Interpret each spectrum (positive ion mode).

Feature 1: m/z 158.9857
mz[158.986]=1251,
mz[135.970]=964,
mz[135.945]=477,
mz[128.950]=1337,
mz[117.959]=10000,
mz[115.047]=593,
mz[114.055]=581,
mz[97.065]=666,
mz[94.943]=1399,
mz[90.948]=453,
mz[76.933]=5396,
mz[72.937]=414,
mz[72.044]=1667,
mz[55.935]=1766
Likely inorganic or metal-containing ion. tR 161 s.

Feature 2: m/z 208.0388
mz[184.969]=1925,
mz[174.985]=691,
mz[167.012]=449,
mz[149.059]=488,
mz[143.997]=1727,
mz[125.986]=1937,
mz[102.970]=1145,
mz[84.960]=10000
Probably not a sample metabolite as such: calcium adduct ion, CaC7H10N3O2+. tR 148 s.

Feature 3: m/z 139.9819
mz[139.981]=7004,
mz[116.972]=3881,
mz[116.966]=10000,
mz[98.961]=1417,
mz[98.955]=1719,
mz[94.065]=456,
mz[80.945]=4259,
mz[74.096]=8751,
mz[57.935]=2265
Likely inorganic or metal-containing ion. tR 146 s.

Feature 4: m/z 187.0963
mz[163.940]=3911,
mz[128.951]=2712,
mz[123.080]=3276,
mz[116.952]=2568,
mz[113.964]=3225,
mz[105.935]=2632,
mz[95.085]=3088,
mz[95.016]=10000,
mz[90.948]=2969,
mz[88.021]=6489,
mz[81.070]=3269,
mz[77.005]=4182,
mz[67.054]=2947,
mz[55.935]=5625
Best ion formula, uncertain: C9H15O4+. This spectrum alone may not be enough to confirm it. Some main peaks are unassigned, so the spectrum may be mixed. tR 141 s.

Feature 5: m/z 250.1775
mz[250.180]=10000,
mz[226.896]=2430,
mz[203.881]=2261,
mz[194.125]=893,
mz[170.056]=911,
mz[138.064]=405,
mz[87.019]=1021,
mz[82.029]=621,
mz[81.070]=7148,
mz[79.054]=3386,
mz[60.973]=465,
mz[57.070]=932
Low-mass fragments fit 81.070 C6H9+, 57.070 C4H9+. tR 178 s.

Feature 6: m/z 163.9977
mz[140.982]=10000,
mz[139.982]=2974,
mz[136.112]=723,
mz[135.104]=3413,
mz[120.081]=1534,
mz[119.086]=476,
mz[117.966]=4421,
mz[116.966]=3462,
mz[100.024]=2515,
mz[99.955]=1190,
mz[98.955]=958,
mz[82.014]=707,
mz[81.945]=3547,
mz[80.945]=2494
Likely inorganic or metal-containing ion. tR 132 s.

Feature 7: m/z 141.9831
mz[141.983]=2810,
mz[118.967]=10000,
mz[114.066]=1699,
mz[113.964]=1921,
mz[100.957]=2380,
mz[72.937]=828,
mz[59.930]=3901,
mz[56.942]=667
Likely inorganic or metal-containing ion. A better scan would help confirm this. tR 169 s.

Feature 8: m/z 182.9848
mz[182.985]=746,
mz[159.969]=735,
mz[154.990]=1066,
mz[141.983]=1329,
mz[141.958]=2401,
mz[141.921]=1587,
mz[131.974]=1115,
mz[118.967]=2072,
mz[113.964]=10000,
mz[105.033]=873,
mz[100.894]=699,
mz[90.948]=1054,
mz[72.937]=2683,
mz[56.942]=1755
Likely inorganic or metal-containing ion. tR 176 s.

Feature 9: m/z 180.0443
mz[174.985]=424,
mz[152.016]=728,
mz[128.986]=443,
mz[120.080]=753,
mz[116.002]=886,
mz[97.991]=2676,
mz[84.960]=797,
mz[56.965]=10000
Probably not a sample metabolite as such: calcium adduct ion, CaC6H10N3O+. tR 140 s.

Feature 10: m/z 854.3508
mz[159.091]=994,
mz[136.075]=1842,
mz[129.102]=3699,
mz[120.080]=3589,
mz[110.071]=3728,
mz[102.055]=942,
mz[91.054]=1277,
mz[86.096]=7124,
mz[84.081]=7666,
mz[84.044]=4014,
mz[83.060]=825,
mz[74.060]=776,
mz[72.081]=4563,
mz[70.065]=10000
Low-mass fragments fit 159.091 C10H11N2+, 136.075 C8H10NO+, 129.102 C6H13N2O+, 120.080 C8H10N+, 110.071 C5H8N3+, 102.055 C4H8NO2+, 91.054 C7H7+, 86.096 C5H12N+, 84.081 C5H10N+, 84.044 C4H6NO+, 83.060 C4H7N2+, 74.060 C3H8NO+, 72.081 C4H10N+, 70.065 C4H8N+. tR 156 s.

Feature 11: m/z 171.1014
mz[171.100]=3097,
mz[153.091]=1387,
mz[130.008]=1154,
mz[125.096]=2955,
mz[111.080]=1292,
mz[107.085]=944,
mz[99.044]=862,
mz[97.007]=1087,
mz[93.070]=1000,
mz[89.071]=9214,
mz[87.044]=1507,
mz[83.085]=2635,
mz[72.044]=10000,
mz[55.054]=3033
C9H15O3+; most likely C9H14O3 as [M+H]+. No structure assigned. tR 149 s.

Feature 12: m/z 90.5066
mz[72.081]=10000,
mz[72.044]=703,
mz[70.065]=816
No confident match or formula. tR 173 s.

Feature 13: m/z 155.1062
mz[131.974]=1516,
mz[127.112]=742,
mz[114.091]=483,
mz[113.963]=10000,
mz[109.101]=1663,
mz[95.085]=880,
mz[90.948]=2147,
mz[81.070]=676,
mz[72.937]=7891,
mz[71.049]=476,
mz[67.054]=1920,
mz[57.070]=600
C9H15O2+; most likely C9H14O2 as [M+H]+. No structure assigned. Some main peaks are unassigned, so the spectrum may be mixed. tR 152 s.

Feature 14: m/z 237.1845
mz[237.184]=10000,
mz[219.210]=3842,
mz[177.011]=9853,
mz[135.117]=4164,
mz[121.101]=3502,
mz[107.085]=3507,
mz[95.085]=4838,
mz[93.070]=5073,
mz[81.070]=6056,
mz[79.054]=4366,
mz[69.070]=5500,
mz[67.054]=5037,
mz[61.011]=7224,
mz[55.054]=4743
Composition C15H25O2+; not identified further. tR 147 s.
Peak assignments: m/z 55.054 C4H7+ (C11H18O2 lost); m/z 67.054 C5H7+ (C10H18O2 lost); m/z 69.070 C5H9+ (C10H16O2 lost); m/z 79.054 C6H7+ (C9H18O2 lost); m/z 81.070 C6H9+ (C9H16O2 lost); m/z 93.070 C7H9+ (C8H16O2 lost); m/z 95.085 C7H11+ (C8H14O2 lost); m/z 107.085 C8H11+ (C7H14O2 lost); m/z 121.101 C9H13+ (C6H12O2 lost); m/z 135.117 C10H15+ (C5H10O2 lost); m/z 237.184 precursor

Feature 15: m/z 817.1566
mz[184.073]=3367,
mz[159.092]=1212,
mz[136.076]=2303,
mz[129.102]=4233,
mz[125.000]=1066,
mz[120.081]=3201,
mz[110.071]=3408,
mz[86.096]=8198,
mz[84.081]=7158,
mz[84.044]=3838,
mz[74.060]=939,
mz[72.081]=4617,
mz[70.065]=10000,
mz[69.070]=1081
Low-mass fragments fit 136.076 C8H10NO+, 129.102 C6H13N2O+, 120.081 C8H10N+, 110.071 C5H8N3+, 86.096 C5H12N+, 84.081 C5H10N+, 84.044 C4H6NO+, 74.060 C3H8NO+, 72.081 C4H10N+, 70.065 C4H8N+, 69.070 C5H9+. tR 166 s.

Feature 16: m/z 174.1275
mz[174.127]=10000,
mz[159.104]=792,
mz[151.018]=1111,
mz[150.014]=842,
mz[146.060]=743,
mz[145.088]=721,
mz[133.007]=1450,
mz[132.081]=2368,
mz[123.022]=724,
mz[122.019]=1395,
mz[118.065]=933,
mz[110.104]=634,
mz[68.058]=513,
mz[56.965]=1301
C12H16N+; most likely C12H15N as [M+H]+. No structure assigned. tR 137 s.

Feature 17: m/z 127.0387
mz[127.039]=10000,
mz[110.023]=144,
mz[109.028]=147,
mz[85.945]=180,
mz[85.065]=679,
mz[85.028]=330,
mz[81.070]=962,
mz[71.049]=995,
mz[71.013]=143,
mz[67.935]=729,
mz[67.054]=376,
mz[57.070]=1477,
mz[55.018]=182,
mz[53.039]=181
Composition C6H7O3+; not identified further. tR 179 s.

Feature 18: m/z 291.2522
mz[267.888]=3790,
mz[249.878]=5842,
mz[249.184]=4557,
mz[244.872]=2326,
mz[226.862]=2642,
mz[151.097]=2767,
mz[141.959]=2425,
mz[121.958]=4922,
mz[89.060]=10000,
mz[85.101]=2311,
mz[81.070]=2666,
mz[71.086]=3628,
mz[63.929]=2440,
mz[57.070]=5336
C16H35O4+; most likely C16H34O4 as [M+H]+. No structure assigned. tR 179 s.

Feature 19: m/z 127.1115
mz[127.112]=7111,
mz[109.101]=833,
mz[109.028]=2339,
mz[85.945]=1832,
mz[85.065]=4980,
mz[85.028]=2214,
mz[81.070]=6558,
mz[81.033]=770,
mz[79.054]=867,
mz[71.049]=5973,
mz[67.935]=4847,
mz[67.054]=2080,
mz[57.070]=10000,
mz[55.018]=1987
C8H15O+; most likely C8H14O as [M+H]+. No structure assigned. tR 170 s.
Peak assignments: m/z 55.018 C3H3O+ (C5H12 lost); m/z 57.070 C4H9+ (C4H6O lost); m/z 67.054 C5H7+ (C3H8O lost); m/z 71.049 C4H7O+ (C4H8 lost); m/z 79.054 C6H7+ (C2H8O lost); m/z 81.070 C6H9+ (C2H6O lost); m/z 85.065 C5H9O+ (C3H6 lost); m/z 109.101 C8H13+ (H2O lost); m/z 127.112 precursor
Possible structures for C8H14O [M+H]+ (probability): Oct-1-en-3-one, C=CC(=O)CCCCC (27%); 3-ethenylhex-1-en-3-ol, C=CC(O)(C=C)CCC (5%); octa-1,5-dien-4-ol, C=CCC(O)C=CCC (4%); 4-methylhepta-1,6-dien-4-ol, C=CCC(C)(O)CC=C (4%); not listed (60%)

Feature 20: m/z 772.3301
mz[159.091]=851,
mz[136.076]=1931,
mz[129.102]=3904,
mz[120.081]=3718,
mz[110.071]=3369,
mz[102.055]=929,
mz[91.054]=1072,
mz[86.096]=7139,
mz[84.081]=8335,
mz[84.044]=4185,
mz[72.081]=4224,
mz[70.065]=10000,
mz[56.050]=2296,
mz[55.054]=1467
Low-mass fragments fit 159.091 C10H11N2+, 136.076 C8H10NO+, 129.102 C6H13N2O+, 120.081 C8H10N+, 110.071 C5H8N3+, 102.055 C4H8NO2+, 91.054 C7H7+, 86.096 C5H12N+, 84.081 C5H10N+, 84.044 C4H6NO+, 72.081 C4H10N+, 70.065 C4H8N+, 56.050 C3H6N+, 55.054 C4H7+. tR 151 s.

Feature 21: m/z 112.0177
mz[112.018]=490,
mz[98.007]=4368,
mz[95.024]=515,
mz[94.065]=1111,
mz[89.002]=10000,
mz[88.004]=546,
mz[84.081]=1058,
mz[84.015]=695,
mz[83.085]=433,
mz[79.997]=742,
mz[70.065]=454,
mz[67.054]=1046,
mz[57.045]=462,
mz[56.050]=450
Not annotated. tR 144 s.

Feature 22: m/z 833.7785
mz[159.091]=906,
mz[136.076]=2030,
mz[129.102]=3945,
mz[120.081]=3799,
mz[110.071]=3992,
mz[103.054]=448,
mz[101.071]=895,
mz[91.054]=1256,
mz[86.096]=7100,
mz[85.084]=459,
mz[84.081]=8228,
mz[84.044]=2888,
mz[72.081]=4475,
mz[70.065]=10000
Low-mass fragments fit 159.091 C10H11N2+, 136.076 C8H10NO+, 129.102 C6H13N2O+, 120.081 C8H10N+, 110.071 C5H8N3+, 101.071 C4H9N2O+, 91.054 C7H7+, 86.096 C5H12N+, 84.081 C5H10N+, 84.044 C4H6NO+, 72.081 C4H10N+, 70.065 C4H8N+. tR 161 s.

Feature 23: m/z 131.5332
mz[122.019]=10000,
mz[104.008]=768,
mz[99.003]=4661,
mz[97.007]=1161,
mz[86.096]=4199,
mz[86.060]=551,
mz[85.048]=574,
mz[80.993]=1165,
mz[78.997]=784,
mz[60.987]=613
No annotation. tR 152 s.

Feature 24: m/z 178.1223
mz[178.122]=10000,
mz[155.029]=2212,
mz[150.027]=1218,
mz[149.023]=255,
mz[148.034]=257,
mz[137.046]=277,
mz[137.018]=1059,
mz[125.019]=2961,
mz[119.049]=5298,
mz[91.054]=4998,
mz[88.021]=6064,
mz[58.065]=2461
Composition C11H16NO+; not identified further. A better scan would help confirm this. tR 166 s.

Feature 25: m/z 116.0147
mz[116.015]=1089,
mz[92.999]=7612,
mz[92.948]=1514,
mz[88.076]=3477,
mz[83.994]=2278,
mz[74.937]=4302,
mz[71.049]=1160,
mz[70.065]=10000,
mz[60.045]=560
Unassigned. tR 172 s.

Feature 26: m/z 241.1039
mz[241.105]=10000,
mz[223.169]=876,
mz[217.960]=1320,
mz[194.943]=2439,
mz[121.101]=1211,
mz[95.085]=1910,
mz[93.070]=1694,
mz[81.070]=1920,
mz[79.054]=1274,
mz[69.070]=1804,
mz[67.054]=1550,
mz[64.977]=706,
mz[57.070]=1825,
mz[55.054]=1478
Best ion formula, uncertain: C10H18NaO5+. tR 139 s.
Peak assignments: m/z 55.054 C4H7+ (C6H11NaO5 lost); m/z 57.070 C4H9+ (C6H9NaO5 lost); m/z 67.054 C5H7+ (C5H11NaO5 lost); m/z 69.070 C5H9+ (C5H9NaO5 lost); m/z 79.054 C6H7+ (C4H11NaO5 lost); m/z 81.070 C6H9+ (C4H9NaO5 lost); m/z 93.070 C7H9+ (C3H9NaO5 lost); m/z 95.085 C7H11+ (C3H7NaO5 lost); m/z 121.101 C9H13+ (CH5NaO5 lost); m/z 241.105 precursor

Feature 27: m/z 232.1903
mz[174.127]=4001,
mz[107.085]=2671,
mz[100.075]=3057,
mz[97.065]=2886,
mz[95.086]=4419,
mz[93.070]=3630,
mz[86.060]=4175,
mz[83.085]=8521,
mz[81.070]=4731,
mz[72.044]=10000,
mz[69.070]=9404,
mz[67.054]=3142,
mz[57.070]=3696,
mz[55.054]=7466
C12H26NO3+; most likely C12H25NO3 as [M+H]+. No structure assigned. tR 158 s.
Peak assignments: m/z 55.054 C4H7+ (C8H19NO3 lost); m/z 57.070 C4H9+ (C8H17NO3 lost); m/z 67.054 C5H7+ (C7H19NO3 lost); m/z 69.070 C5H9+ (C7H17NO3 lost); m/z 72.044 C3H6NO+ (C9H20O2 lost); m/z 81.070 C6H9+ (C6H17NO3 lost); m/z 83.085 C6H11+ (C6H15NO3 lost); m/z 86.060 C4H8NO+ (C8H18O2 lost); m/z 93.070 C7H9+ (C5H17NO3 lost); m/z 95.086 C7H11+ (C5H15NO3 lost); m/z 97.065 C6H9O+ (C6H17NO2 lost); m/z 100.075 C5H10NO+ (C7H16O2 lost); m/z 107.085 C8H11+ (C4H15NO3 lost)

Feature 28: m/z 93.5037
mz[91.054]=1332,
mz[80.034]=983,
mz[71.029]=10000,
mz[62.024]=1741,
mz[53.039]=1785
Unknown. tR 180 s.

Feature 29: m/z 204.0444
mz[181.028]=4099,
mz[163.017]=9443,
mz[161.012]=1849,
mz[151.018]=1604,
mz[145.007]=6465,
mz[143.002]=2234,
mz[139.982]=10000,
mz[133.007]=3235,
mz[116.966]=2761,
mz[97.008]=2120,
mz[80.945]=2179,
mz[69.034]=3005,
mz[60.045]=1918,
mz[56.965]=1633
Composition C14H6NO+; not identified further. May be an in-source fragment. tR 137 s.

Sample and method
Instrument: Q Exactive
Run type: blank
Method: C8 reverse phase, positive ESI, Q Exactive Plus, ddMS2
Project: Mice GIMap Stomach Positive
